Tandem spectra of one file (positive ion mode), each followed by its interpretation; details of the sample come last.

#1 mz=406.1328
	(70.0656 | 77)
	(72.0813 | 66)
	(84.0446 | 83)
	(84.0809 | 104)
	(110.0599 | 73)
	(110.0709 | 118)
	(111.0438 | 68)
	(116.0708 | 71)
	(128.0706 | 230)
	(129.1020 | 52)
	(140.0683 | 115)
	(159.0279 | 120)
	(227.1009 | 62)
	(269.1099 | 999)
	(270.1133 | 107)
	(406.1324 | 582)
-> Fragments with one fitting formula: 116.0708 C5H10NO2+, 110.0709 C5H8N3+, 84.0809 C5H10N+, 84.0446 C4H6NO+, 72.0813 C4H10N+, 70.0656 C4H8N+. No confident formula. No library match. RT 21 s.

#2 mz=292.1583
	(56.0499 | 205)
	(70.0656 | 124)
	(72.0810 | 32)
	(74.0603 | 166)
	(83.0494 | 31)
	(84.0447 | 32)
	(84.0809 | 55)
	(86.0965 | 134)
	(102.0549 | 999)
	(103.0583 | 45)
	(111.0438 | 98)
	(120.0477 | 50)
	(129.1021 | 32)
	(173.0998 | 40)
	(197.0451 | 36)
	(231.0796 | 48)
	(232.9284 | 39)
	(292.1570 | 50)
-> Fragments with one fitting formula: 102.0549 C4H8NO2+, 86.0965 C5H12N+, 84.0809 C5H10N+, 74.0603 C3H8NO+, 70.0656 C4H8N+, 56.0499 C3H6N+. Candidate ion formulas, none certain: C13H26NO4S+, score 0.39. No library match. RT 29 s.

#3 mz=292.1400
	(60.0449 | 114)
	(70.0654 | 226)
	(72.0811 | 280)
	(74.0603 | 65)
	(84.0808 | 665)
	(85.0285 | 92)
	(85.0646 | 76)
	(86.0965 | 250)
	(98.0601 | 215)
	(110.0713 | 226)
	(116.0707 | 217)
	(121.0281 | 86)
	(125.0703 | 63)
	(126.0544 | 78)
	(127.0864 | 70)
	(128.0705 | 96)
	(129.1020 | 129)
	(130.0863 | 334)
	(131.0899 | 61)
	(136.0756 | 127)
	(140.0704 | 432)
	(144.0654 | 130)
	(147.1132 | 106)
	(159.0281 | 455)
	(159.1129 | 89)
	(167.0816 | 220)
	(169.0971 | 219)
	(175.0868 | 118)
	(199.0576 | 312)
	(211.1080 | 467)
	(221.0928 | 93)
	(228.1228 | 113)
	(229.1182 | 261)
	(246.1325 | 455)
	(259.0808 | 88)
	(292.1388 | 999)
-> Precursor loses C6H10O5 to 130.0863. Fragments with one fitting formula: 167.0816 C8H11N2O2+, 144.0654 C6H10NO3+, 130.0863 C6H12NO2+, 116.0707 C5H10NO2+, 86.0965 C5H12N+, 84.0808 C5H10N+, 72.0811 C4H10N+, 70.0654 C4H8N+. Commonly read as 86.0965 (leucine or isoleucine immonium), 84.0808 (lysine or pipecolate immonium), 70.0654 (proline immonium), though other structures fit. No confident formula. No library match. RT 22 s.

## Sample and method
Organism: Mus musculus
Instrument: Q Exactive
Preparation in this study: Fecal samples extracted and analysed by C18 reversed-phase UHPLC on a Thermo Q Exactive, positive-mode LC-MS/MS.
Sample metadata: strain: C57BL/6N; material: feces; latitude and longitude as deposited: 42.06 N, 87.67 W; method: C18 RP UHPLC, Q Exactive, positive mode; medium: high-fat diet; time: before sleep disruption; treatment: control (no sleep disruption)
Study: ONR MouseStudy
Keywords: Sleep Disruption
